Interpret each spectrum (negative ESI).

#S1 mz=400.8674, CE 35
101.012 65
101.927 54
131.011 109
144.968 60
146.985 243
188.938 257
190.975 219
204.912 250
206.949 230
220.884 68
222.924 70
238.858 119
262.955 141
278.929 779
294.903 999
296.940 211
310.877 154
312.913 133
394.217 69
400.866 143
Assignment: Reads as inorganic or metal-containing ion. Elutes at 16.7 min.

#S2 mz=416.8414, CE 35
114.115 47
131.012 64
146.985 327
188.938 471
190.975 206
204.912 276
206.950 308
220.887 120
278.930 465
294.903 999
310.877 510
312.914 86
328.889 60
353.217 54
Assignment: Reads as inorganic or metal-containing ion. Elutes at 16.7 min.

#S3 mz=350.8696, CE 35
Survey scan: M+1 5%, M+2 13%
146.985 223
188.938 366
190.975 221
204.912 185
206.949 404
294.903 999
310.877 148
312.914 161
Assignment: Reads as inorganic or metal-containing ion. Elutes at 16.7 min.

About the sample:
Species: Mus musculus
Mass spectrometer: Thermo Q Exactive Orbitrap
Study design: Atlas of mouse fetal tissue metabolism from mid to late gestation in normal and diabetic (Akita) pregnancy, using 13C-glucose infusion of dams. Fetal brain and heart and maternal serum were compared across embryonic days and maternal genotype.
Health: diabetic pregnancy (hyperglycemic)
Genotype: Akita diabetic dam
Time: embryonic day 10
Material: fetal heart
Treatment: 13C-glucose infusion of dam for 3 hours
Title: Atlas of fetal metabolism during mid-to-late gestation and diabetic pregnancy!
